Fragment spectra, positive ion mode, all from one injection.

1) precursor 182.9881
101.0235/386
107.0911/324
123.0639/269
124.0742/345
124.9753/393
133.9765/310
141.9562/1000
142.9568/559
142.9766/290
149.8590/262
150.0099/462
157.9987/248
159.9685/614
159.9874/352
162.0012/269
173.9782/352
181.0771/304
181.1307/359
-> Unassigned. Retention time: 58 s.

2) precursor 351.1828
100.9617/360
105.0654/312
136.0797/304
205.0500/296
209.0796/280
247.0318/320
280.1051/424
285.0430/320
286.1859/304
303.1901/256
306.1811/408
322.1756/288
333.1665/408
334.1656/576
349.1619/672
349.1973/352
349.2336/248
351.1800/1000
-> Best ion formula, uncertain: C19H27O6+. This spectrum alone may not be enough to confirm it. Retention time: 198 s.

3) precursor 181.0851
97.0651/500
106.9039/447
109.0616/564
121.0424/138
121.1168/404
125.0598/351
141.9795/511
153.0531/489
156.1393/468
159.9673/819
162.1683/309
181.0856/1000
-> Best ion formula, uncertain: C8H14NaO3+. Retention time: 177 s.

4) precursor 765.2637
205.0841/141 C10H14NaO3+
235.1098/107 C15H16NaO+
283.0417/124 C10H12NaO8+
335.1514/102
356.6923/129
405.0382/156
419.1077/102
423.1974/117 C20H32NaO8+
433.1401/117
472.1790/119
483.0277/107 C15H15O18+
505.1305/122
542.5837/122
603.2086/184
609.1940/114 C32H33O12+
762.5793/117
762.7441/112
765.2592/1000 C34H46NaO18+ (precursor)
-> Best ion formula, uncertain: C34H46NaO18+. (p = 0.85). Retention time: 169 s.

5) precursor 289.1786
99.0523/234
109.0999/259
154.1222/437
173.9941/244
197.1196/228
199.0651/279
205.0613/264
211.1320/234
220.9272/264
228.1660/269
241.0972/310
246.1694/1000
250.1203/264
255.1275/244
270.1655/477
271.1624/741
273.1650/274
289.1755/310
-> Precursor loses HNCO to 246.1694. Retention time: 160 s.

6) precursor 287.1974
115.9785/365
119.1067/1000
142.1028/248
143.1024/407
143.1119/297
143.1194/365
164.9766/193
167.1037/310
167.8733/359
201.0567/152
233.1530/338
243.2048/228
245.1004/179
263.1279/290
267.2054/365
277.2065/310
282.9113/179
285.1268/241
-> Precursor loses CO2 to 243.2048. Small ions: 119.1067 C6H15O2+. Retention time: 245 s.

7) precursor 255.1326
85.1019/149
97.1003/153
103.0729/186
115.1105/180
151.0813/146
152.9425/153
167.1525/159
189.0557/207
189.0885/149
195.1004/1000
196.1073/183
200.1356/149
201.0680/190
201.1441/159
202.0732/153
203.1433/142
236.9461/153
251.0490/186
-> Small ions: 97.1003 C7H13+, 85.1019 C6H13+. Retention time: 163 s.

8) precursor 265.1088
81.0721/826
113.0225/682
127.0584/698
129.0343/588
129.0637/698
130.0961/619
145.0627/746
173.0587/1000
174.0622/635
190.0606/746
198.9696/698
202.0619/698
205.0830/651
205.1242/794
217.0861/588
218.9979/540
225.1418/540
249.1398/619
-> Best ion formula, uncertain: C14H17O5+. Retention time: 226 s.

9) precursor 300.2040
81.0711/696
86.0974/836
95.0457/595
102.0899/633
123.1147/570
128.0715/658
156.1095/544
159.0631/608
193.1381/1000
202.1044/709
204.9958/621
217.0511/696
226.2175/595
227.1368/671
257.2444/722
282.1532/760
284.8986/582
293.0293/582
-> Small ions: 86.0974 C5H12N+. Commonly read as 86.0974 (leucine or isoleucine immonium), though other structures fit. Retention time: 149 s.

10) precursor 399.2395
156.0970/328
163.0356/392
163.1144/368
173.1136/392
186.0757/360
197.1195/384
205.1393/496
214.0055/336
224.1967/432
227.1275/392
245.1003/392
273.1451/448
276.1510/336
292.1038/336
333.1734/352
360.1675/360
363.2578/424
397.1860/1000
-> Precursor loses HCl to 363.2578. Retention time: 287 s.

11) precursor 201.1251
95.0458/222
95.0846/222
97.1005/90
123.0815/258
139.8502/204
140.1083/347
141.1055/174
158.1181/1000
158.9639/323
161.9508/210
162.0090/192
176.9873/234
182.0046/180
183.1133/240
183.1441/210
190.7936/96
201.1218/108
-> The ion is C9H17N2O3+. Retention time: 139 s.

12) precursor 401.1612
167.0705/106 C9H11O3+
209.0384/79
211.0960/1000 C11H15O4+
212.0966/171
227.0558/244 C10H11O6+
245.0715/91
247.0943/147 C12H16NaO4+
265.1125/83
272.1488/97
281.1010/97
294.1777/82
298.1309/80
310.0835/115
315.0906/89
323.1312/132
378.9234/99
395.6509/100
399.1929/109
-> Best ion formula, uncertain: C20H26NaO7+. (p = 0.57). Retention time: 191 s.

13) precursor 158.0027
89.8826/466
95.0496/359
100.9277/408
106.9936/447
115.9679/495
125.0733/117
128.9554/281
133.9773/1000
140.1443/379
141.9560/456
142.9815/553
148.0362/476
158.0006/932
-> No annotation. Retention time: 80 s.

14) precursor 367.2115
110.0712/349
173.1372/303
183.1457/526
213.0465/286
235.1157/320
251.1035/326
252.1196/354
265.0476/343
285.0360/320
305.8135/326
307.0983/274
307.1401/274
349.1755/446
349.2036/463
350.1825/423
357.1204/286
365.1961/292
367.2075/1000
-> Best ion formula, uncertain: C18H32NaO6+. This spectrum alone may not be enough to confirm it. Much of the strong signal is not assigned to this ion. Retention time: 207 s.

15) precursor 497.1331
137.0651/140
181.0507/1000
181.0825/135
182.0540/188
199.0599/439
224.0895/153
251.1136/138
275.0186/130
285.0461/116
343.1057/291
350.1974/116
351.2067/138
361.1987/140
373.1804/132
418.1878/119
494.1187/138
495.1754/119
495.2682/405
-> Best ion formula, uncertain: C22H25O13+. Retention time: 183 s.

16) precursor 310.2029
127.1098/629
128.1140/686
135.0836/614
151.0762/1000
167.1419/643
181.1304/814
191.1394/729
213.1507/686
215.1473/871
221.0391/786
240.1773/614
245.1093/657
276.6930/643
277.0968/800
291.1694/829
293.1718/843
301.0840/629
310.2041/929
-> Best ion formula, uncertain: C17H28NO4+. Much of the strong signal is not assigned to this ion. Retention time: 241 s.

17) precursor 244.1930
100.1139/59
107.0855/53 C8H11+
117.0732/47
121.1048/87
135.0790/46
144.9787/49
165.1322/60
173.1318/53 C13H17+ (H9NO3 lost)
179.1045/49
180.1766/82
183.1409/55
208.1710/53
213.0956/60
226.1805/1000 C13H24NO2+ (H2O lost)
226.2410/47
227.1853/352
231.1163/56
244.1905/156 C13H26NO3+ (precursor)
-> C13H26NO3+; most likely C13H25NO3 as [M+H]+. No structure assigned. (p = 0.85). Retention time: 252 s.

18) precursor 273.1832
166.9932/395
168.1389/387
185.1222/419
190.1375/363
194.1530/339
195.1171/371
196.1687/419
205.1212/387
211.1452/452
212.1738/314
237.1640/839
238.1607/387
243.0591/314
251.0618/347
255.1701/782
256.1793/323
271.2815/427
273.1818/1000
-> Precursor loses H2O to 255.1701. Small ions: 168.1389 C10H18NO+. Retention time: 206 s.

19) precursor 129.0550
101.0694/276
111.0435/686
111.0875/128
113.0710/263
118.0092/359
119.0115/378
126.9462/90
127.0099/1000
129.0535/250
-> Precursor loses H2O to 111.0435. Retention time: 66 s.

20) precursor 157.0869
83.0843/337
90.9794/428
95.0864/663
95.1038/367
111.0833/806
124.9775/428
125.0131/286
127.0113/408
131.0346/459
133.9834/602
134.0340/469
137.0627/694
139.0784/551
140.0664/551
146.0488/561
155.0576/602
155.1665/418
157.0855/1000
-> The ion is C8H13O3+. Another ion of the same compound would help confirm this. Much of the strong signal is not assigned to this ion. Retention time: 166 s.

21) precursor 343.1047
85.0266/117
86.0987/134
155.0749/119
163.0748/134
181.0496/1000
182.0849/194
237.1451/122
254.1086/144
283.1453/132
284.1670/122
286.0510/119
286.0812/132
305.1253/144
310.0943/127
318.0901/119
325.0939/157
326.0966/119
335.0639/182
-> Best ion formula, uncertain: C15H19O9+. Much of the strong signal is not assigned to this ion. Retention time: 181 s.

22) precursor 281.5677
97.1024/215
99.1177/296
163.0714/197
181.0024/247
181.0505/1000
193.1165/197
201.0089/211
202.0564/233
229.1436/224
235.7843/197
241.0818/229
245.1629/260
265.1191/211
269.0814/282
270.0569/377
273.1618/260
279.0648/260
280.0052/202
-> Unknown. Retention time: 180 s.

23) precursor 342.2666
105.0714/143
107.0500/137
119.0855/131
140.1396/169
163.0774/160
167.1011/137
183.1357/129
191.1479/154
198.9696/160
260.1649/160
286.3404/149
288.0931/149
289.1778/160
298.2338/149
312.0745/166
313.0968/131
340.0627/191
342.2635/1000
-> Best ion formula, uncertain: C19H36NO4+. This spectrum alone may not be enough to confirm it. Much of the strong signal is not assigned to this ion. Retention time: 222 s.

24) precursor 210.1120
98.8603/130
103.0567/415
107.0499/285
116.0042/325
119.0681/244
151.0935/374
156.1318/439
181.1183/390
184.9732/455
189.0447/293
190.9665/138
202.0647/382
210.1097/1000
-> The ion is C9H17NNaO3+. Another ion of the same compound would help confirm this. Much of the strong signal is not assigned to this ion. Retention time: 159 s.

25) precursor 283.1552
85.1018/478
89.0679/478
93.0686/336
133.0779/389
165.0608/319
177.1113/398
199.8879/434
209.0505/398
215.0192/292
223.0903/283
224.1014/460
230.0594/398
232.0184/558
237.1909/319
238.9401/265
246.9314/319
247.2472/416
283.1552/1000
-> Small ions: 85.1018 C6H13+. Retention time: 134 s.

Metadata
Sample origin: Homo sapiens
Mass spectrometer: maXis
Method: C18 reverse phase, ESI positive, maXis
Material: mobile phone surface swab
Extract: ethanol-water (1:1)
Dataset: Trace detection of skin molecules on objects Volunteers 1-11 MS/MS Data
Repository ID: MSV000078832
